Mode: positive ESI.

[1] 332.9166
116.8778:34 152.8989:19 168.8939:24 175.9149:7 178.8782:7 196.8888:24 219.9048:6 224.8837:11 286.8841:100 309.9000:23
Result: Reads as inorganic or metal-containing ion. (p = 0.80). Retention 1151 s.

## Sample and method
Organism or sample type: Escherichia coli
MS platform: Orbitrap Fusion Lumos
Study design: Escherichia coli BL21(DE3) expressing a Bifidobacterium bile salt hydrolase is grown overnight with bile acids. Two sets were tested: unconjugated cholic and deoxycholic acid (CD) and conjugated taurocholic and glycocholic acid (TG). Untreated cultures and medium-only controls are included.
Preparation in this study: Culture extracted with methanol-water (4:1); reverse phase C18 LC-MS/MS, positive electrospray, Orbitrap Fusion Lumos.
Sample: method: C18 reverse phase, positive ESI, Orbitrap Fusion Lumos; bile acid set: unconjugated (CD); material: bacterial culture; strain: BL21(DE3); genotype: expressing Bifidobacterium bile salt hydrolase; extract: methanol-water (4:1); treatment: untreated
Title: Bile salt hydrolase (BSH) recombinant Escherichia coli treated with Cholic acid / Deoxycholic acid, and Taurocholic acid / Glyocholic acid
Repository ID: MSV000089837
